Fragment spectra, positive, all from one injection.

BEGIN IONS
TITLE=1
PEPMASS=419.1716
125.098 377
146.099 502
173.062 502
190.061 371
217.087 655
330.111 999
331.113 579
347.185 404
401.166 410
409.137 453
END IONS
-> Tentative composition C22H27O8+. A better scan would help confirm this. Some main peaks are unassigned, so the spectrum may be mixed. Observed at 3.7 min.

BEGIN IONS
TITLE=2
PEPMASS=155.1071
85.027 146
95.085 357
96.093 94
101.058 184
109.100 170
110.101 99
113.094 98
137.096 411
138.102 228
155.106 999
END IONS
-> Composition C9H15O2+; not identified further. Observed at 3.7 min.

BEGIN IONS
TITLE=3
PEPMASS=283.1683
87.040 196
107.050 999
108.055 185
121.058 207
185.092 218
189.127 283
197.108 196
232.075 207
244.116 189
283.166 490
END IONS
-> Tentative composition C19H23O2+. A better scan would help confirm this. Some main peaks are unassigned, so the spectrum may be mixed. Observed at 3.7 min.

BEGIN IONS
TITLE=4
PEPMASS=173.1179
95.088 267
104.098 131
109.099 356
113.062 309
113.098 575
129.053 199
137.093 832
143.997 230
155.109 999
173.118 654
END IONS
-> Tentative composition C9H17O3+. A better scan would help confirm this. Observed at 3.7 min.

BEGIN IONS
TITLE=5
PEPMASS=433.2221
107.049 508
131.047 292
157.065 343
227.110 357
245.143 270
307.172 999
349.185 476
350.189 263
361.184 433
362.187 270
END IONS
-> Tentative composition C24H33O7+. A better scan would help confirm this. Some main peaks are unassigned, so the spectrum may be mixed. Observed at 3.7 min.

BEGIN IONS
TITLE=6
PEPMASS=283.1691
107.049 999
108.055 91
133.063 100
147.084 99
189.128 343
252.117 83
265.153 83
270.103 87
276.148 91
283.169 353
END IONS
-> Ion C19H23O2+, likely [M+H]+ of C19H22O2; structure open. Observed at 3.7 min.
Peak assignments: 283.169 = C19H23O2+ precursor | 189.128 = C13H17O+ (loss of C6H6O) | 107.049 = C7H7O+

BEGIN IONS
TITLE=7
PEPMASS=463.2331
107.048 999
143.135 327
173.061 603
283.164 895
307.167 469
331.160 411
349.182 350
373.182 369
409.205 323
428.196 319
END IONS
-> Composition C25H35O8+; not identified further. A better scan would help confirm this. Some main peaks are unassigned, so the spectrum may be mixed. Observed at 3.7 min.

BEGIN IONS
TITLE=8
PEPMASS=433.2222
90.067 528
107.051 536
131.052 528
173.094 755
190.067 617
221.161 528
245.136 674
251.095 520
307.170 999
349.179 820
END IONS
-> Composition C24H33O7+; not identified further. A better scan would help confirm this. Some main peaks are unassigned, so the spectrum may be mixed. Observed at 3.7 min.

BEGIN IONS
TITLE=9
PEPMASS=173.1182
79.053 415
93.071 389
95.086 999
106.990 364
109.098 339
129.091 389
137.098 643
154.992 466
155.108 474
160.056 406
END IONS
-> Tentative composition C9H17O3+. A better scan would help confirm this. Observed at 3.7 min.

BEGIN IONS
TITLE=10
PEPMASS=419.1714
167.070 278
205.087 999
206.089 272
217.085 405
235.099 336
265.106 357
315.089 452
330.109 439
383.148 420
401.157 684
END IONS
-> [M+H]+ of C22H26O8; best candidate, uncertain: syringaresinol, COc1cc(C2OCC3C(c4cc(OC)c(O)c(OC)c4)OCC23)cc(OC)c1O. Observed at 3.8 min.

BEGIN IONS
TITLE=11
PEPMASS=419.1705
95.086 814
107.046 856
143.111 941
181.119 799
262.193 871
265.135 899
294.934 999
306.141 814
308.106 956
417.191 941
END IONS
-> Tentative composition C22H27O8+. Some main peaks are unassigned, so the spectrum may be mixed. Observed at 3.8 min.

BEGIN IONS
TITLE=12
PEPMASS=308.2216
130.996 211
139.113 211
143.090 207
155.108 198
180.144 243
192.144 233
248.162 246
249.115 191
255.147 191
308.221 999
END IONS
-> Composition C18H30NO3+; not identified further. A better scan would help confirm this. Some main peaks are unassigned, so the spectrum may be mixed. Observed at 3.8 min.

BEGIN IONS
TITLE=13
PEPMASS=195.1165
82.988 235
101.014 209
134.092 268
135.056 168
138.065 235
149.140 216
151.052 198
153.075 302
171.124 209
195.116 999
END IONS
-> Small ions: 149.140 C5H17N4O+. Observed at 3.8 min.

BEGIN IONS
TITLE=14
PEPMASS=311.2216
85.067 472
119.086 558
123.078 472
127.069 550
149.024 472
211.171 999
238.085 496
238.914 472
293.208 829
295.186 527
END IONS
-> Tentative composition C18H31O4+. Some main peaks are unassigned, so the spectrum may be mixed. Observed at 3.9 min.

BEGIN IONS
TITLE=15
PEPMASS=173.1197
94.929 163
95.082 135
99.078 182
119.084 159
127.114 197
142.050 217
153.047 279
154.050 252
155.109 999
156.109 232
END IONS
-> Mass differences fit H2O to 155.109, CH2O2 to 127.114. Observed at 3.9 min.

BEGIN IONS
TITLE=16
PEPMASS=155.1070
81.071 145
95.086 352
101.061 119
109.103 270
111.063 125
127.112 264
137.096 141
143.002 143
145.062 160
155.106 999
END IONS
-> Composition C9H15O2+; not identified further. Observed at 3.9 min.

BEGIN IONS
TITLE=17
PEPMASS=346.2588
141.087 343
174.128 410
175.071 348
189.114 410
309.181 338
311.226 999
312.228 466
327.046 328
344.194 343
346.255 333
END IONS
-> Tentative composition C18H36NO5+. A better scan would help confirm this. Some main peaks are unassigned, so the spectrum may be mixed. Observed at 3.9 min.

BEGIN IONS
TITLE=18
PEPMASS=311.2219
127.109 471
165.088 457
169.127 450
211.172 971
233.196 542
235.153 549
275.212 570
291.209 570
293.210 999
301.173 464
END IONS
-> Tentative composition C18H31O4+. Some main peaks are unassigned, so the spectrum may be mixed. Observed at 3.9 min.

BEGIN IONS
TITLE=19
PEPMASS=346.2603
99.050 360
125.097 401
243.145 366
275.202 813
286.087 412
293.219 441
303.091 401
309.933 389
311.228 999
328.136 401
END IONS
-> Tentative composition C18H36NO5+. A better scan would help confirm this. Some main peaks are unassigned, so the spectrum may be mixed. Observed at 4.0 min.

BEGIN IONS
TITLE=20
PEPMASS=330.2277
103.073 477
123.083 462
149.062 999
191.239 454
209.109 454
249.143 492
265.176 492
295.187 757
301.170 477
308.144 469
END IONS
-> Tentative composition C17H32NO5+. Some main peaks are unassigned, so the spectrum may be mixed. Observed at 4.0 min.

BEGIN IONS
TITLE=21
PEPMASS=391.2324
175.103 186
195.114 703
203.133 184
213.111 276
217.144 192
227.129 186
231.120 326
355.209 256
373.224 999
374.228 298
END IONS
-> Composition C19H35O8+; not identified further. A better scan would help confirm this. Observed at 4.0 min.

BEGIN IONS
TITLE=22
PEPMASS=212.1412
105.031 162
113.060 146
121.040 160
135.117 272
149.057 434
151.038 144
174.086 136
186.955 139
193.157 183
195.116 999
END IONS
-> Small ions: 135.117 C10H15+, 113.060 C6H9O2+. Observed at 4.1 min.

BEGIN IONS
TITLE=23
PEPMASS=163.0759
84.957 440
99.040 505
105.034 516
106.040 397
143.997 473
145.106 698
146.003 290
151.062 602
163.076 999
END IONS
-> Composition C10H11O2+; not identified further. A better scan would help confirm this. Observed at 4.1 min.

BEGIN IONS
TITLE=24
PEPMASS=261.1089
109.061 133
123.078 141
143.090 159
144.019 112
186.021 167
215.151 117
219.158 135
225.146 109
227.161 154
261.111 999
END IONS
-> Tentative composition C13H18NaO4+. A better scan would help confirm this. Observed at 4.1 min.

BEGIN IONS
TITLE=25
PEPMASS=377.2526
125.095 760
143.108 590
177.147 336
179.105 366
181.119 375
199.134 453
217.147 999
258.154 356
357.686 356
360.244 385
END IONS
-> No confident match or formula. Observed at 4.1 min.

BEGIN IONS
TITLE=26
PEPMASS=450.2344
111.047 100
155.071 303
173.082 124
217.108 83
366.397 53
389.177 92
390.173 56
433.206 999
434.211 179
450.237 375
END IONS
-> [M+NH4]+ of C20H32O10; best candidate, uncertain: 1,4,7,14,17,20-hexaoxacyclohexacosane-8,13,21,26-tetrone, O=C1CCCCC(=O)OCCOCCOC(=O)CCCCC(=O)OCCOCCO1. Class: Carboxylic acids and derivatives. A better scan would help confirm this. Observed at 4.2 min.
Chance of each structure for C20H32O10 [M+NH4]+: 1,4,7,14,17,20-hexaoxacyclohexacosane-8,13,21,26-tetrone, O=C1CCCCC(=O)OCCOCCOC(=O)CCCCC(=O)OCCOCCO1, p=0.68 | something else, p=0.32
Peak assignments: 450.237 = C20H36NO10+ precursor | 433.206 = C20H33O10+ (loss of NH3) | 217.108 = C10H17O5+ | 155.071 = C8H11O3+

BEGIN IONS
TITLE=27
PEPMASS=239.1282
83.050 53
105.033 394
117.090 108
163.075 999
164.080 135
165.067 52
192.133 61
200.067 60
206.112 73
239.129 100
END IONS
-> Ion C13H19O4+, likely [M+H]+ of C13H18O4; structure open. Class: Benzene and substituted derivatives. A better scan would help confirm this. Observed at 4.2 min.
Chance of each structure for C13H18O4 [M+H]+: 1-(2-hydroxypropoxy)propan-2-yl benzoate, CC(O)COCC(C)OC(=O)c1ccccc1, p=0.17 | 1-(1-hydroxypropan-2-yloxy)propan-2-yl benzoate, CC(CO)OCC(C)OC(=O)c1ccccc1, p=0.08 | 2-(2-hydroxypropoxy)propyl benzoate, CC(O)COC(C)COC(=O)c1ccccc1, p=0.08 | 3-(3-hydroxypropoxy)propyl benzoate, O=C(OCCCOCCCO)c1ccccc1, p=0.05 | 2-(1-hydroxypropan-2-yloxy)propyl benzoate, CC(CO)OC(C)COC(=O)c1ccccc1, p=0.04 | something else, p=0.58
Peak assignments: 239.129 = C13H19O4+ precursor | 163.075 = C10H11O2+ (loss of C3H8O2) | 117.090 = C6H13O2+ | 105.033 = C7H5O+ | 83.050 = C5H7O+

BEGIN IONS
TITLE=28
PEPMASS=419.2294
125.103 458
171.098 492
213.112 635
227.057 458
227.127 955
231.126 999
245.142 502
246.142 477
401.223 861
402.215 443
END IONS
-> Tentative composition C20H35O9+. A better scan would help confirm this. Some main peaks are unassigned, so the spectrum may be mixed. Observed at 4.2 min.

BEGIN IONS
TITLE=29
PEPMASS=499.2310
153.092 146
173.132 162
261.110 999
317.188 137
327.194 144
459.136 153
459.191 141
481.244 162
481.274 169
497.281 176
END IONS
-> Tentative composition C26H36NaO8+. Observed at 4.2 min.

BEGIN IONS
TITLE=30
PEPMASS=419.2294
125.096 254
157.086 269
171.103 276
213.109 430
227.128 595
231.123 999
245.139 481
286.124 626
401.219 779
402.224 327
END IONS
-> Tentative composition C20H35O9+. A better scan would help confirm this. Observed at 4.2 min.

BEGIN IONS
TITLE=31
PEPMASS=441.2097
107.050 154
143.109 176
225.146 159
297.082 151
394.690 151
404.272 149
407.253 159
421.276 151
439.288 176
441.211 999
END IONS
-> Composition C20H34NaO9+; not identified further. This ion alone may not settle the call. Some main peaks are unassigned, so the spectrum may be mixed. Observed at 4.2 min.

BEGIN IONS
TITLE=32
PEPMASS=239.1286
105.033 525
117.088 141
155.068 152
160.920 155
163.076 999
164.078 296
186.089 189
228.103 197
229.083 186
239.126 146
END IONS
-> Ion C13H19O4+, likely [M+H]+ of C13H18O4; structure open. Observed at 4.2 min.
Chance of each structure for C13H18O4 [M+H]+: 1-(2-hydroxypropoxy)propan-2-yl benzoate, CC(O)COCC(C)OC(=O)c1ccccc1, p=0.38 | 1-(1-hydroxypropan-2-yloxy)propan-2-yl benzoate, CC(CO)OCC(C)OC(=O)c1ccccc1, p=0.05 | something else, p=0.57
Peak assignments: 239.126 = C13H19O4+ precursor | 163.076 = C10H11O2+ (loss of C3H8O2) | 105.033 = C7H5O+

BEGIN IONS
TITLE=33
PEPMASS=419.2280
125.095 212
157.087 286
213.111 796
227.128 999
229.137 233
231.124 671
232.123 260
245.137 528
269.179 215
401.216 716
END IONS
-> Tentative composition C20H35O9+. Observed at 4.2 min.

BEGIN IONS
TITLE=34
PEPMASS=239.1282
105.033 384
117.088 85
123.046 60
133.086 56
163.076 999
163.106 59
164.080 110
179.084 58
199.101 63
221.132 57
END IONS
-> Ion C13H19O4+, likely [M+H]+ of C13H18O4; structure open. Class: Benzene and substituted derivatives. A better scan would help confirm this. Observed at 4.2 min.
Chance of each structure for C13H18O4 [M+H]+: 1-(2-hydroxypropoxy)propan-2-yl benzoate, CC(O)COCC(C)OC(=O)c1ccccc1, p=0.17 | 1-(1-hydroxypropan-2-yloxy)propan-2-yl benzoate, CC(CO)OCC(C)OC(=O)c1ccccc1, p=0.08 | 2-(2-hydroxypropoxy)propyl benzoate, CC(O)COC(C)COC(=O)c1ccccc1, p=0.08 | 3-(3-hydroxypropoxy)propyl benzoate, O=C(OCCCOCCCO)c1ccccc1, p=0.05 | 2-(1-hydroxypropan-2-yloxy)propyl benzoate, CC(CO)OC(C)COC(=O)c1ccccc1, p=0.04 | something else, p=0.58
Peak assignments: 163.076 = C10H11O2+ (loss of C3H8O2) | 133.086 = C6H13O3+ | 105.033 = C7H5O+

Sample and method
Species: Homo sapiens
MS platform: maXis
Method: C18 reverse phase, ESI positive, maXis
Clinical group: healthy
Extract: ethanol-water (1:1)
Material: skin swab
Project: Metabolites of psoriasis vs healthy skin Pilot study
